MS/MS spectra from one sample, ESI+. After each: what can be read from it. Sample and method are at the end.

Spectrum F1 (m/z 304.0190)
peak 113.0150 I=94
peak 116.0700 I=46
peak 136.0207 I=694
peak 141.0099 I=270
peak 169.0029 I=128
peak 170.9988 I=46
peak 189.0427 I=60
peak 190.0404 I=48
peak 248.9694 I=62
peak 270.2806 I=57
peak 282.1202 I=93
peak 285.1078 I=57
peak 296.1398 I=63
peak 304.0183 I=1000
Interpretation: Main product ions: 141.0099 C7H6ClO+, 136.0207 C7H6NS+, 113.0150 C6H6Cl+. Ion C15H11ClNO2S+, likely [M+H]+ of C15H10ClNO2S; structure open. Eluted at 180 s.

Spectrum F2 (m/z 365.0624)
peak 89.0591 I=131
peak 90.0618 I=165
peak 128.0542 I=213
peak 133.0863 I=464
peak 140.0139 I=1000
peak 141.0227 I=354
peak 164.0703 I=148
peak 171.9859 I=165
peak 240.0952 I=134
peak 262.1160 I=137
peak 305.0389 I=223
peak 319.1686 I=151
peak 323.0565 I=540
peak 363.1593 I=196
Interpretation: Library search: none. No confident formula. Fragments with one fitting formula: 133.0863 C6H13O3+, 89.0591 C4H9O2+. Possible markers: 133.0863 (polyethylene glycol unit). Eluted at 200 s.

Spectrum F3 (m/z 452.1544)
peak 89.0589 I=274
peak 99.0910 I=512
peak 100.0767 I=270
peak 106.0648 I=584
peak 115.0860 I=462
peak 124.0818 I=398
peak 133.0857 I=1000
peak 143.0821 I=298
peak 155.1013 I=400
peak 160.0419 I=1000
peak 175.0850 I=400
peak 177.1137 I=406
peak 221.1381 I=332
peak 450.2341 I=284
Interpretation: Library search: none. No confident formula. Fragments with one fitting formula: 133.0857 C6H13O3+, 115.0860 C5H11N2O+, 106.0648 C7H8N+, 99.0910 C5H11N2+, 89.0589 C4H9O2+. Possible markers: 133.0857 (polyethylene glycol unit), 89.0589 (polyethylene glycol unit). Eluted at 211 s.

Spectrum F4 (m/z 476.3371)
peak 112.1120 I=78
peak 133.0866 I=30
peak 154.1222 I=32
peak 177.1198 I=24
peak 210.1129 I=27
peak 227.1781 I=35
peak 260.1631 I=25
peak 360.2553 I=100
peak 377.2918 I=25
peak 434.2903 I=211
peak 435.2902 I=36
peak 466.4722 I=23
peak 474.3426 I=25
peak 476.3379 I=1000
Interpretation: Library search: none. No confident formula. Losses from the precursor: C3H6 to 434.2903. Fragments with one fitting formula: 112.1120 C7H14N+. Eluted at 225 s.

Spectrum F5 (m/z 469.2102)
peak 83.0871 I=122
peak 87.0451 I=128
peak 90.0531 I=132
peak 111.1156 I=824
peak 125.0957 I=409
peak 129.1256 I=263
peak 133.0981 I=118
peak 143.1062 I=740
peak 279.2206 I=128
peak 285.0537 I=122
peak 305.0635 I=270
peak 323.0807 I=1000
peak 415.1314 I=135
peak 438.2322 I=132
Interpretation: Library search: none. No confident formula. Fragments with one fitting formula: 125.0957 C8H13O+. Eluted at 227 s.

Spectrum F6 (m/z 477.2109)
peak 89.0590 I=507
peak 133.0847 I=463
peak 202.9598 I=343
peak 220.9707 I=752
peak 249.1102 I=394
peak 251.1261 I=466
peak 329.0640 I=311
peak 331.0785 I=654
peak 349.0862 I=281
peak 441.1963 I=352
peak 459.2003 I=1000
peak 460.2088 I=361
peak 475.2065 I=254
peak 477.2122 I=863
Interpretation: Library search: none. No confident formula. Losses from the precursor: H2O to 459.2003. Fragments with one fitting formula: 89.0590 C4H9O2+. Possible markers: 89.0590 (polyethylene glycol unit). Eluted at 230 s.

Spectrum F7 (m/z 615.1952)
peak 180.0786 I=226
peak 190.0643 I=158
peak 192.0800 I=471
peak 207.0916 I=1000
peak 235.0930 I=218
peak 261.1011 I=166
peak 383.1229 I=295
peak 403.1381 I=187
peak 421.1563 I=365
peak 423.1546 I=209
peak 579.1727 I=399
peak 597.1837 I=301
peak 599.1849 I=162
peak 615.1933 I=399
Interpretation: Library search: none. Candidate ion formulas, none certain: C34H29F2N2O7+, score 0.47; C31H30F3N2O8+, score 0.47. Losses from the precursor: H2O to 597.1837, 2 H2O to 579.1727. Eluted at 237 s.

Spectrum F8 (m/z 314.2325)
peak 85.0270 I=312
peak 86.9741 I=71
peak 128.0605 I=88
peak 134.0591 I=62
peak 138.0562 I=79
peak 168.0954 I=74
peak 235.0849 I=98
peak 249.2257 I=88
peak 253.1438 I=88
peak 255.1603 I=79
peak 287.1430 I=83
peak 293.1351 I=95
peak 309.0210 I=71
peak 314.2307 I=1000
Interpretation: Composition C17H32NO4+; not identified further. This scan alone may not settle the call. Eluted at 254 s.

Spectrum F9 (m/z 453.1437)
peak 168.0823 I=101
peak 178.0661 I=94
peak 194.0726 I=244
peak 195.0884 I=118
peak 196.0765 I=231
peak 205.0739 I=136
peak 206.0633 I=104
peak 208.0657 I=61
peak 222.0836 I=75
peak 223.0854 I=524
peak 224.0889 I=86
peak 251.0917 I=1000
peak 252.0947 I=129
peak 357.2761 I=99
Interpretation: [M+H]+ of C22H21ClN6O3; a weak lead is CCCCc1nc(Cl)c(C(=O)O)n1Cc1ccc(-c2ccc(O)cc2-c2nn[nH]n2)cc1 or something close to it. Likely class: Benzene and substituted derivatives. Eluted at 262 s.
Possible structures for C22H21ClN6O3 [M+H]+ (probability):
  CCCCc1nc(Cl)c(C(=O)O)n1Cc1ccc(-c2ccccc2-c2nn[nH]n2)c(O)c1 (in silico) 9%
  CCCCc1nc(Cl)c(C(=O)O)n1Cc1ccc(-c2ccc(O)cc2-c2nn[nH]n2)cc1 8%
  CCCCc1nc(Cl)c(C(=O)O)n1Cc1ccc(-c2cc(O)ccc2-c2nn[nH]n2)cc1 (in silico) 4%
  not listed 79%

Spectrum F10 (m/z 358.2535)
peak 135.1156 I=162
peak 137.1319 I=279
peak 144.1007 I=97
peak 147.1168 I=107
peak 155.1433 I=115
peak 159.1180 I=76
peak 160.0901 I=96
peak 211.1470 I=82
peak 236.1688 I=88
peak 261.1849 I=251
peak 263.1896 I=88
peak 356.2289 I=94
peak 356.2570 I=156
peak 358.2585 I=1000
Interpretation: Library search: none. No confident formula. Fragments with one fitting formula: 155.1433 C10H19O+, 147.1168 C11H15+, 137.1319 C10H17+. Eluted at 264 s.

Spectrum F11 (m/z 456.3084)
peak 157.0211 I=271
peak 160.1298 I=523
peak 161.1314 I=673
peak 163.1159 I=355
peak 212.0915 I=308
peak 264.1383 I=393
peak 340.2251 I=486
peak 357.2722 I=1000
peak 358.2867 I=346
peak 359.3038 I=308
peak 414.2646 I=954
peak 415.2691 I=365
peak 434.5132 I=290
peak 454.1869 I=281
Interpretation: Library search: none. No confident formula. Fragments with one fitting formula: 161.1314 C12H17+. Eluted at 267 s.

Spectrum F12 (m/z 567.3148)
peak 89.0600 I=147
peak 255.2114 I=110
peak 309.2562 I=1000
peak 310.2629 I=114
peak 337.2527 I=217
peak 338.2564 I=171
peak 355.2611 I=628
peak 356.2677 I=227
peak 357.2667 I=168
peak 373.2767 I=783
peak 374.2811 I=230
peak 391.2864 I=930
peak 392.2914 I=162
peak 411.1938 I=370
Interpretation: Ion C30H47O10+, likely [M+H]+ of C30H46O10; structure open. Eluted at 271 s.

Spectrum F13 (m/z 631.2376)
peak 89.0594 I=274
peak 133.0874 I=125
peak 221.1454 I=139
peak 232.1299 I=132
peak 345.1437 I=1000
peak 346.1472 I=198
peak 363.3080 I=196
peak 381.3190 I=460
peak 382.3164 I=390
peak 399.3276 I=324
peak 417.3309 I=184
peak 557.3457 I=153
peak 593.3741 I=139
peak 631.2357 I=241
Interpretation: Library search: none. No confident formula. Fragments with one fitting formula: 89.0594 C4H9O2+. Possible markers: 89.0594 (polyethylene glycol unit). Eluted at 274 s.

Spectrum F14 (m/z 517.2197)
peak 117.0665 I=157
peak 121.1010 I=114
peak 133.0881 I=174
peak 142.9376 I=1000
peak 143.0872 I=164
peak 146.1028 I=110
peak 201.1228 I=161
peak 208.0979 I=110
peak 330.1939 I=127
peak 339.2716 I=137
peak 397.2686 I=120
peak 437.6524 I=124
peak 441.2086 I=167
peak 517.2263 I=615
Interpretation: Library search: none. No confident formula. Fragments with one fitting formula: 121.1010 C9H13+. Eluted at 274 s.

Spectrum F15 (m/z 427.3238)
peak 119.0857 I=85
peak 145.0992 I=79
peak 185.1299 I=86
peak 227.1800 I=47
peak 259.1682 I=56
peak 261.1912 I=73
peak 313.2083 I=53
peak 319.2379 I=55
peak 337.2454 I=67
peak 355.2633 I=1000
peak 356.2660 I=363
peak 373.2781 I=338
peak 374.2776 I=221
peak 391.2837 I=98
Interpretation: [M+NH4]+ of C24H40O5; a weak lead is cholic acid, CC(CCC(=O)O)C1CCC2C3C(O)CC4CC(O)CCC4(C)C3CC(O)C12C or something close to it. The selected precursor is its M+1 isotope peak. Eluted at 288 s.

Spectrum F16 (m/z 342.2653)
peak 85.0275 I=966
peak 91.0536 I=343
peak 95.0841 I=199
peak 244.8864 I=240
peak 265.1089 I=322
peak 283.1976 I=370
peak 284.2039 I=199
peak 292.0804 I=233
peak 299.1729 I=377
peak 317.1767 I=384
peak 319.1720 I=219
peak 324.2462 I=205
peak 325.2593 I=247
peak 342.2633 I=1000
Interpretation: Tentative composition C19H36NO4+. This scan alone may not settle the call. Some main peaks are unassigned, so the spectrum may be mixed. Eluted at 307 s.

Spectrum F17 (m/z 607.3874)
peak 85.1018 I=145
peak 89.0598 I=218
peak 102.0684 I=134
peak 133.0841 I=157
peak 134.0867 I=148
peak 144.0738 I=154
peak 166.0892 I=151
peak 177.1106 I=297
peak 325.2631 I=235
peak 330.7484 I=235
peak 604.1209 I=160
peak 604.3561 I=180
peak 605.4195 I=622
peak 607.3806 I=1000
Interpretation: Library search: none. No confident formula. Fragments with one fitting formula: 89.0598 C4H9O2+, 85.1018 C6H13+. Possible markers: 89.0598 (polyethylene glycol unit). Eluted at 404 s.

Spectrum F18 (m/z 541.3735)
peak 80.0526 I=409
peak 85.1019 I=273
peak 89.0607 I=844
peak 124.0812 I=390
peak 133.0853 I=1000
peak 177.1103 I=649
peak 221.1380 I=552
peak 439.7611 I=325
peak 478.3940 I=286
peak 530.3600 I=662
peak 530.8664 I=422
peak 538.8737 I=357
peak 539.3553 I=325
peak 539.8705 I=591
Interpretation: Tentative composition C30H53O8+. Eluted at 405 s.

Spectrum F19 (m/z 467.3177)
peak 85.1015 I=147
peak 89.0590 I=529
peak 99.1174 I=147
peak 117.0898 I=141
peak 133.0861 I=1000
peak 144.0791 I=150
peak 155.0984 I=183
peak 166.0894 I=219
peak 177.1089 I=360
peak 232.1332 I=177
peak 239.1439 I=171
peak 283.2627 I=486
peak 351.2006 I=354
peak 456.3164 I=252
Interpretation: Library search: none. No confident formula. Fragments with one fitting formula: 133.0861 C6H13O3+, 99.1174 C7H15+, 89.0590 C4H9O2+, 85.1015 C6H13+. Possible markers: 133.0861 (polyethylene glycol unit), 89.0590 (polyethylene glycol unit). Eluted at 444 s.

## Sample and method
Sample origin: Homo sapiens
Mass spectrometer: maXis impact HD
Sample: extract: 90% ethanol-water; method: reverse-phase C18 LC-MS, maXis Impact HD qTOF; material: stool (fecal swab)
Title: American Gut Phase 1 - Metabolomics
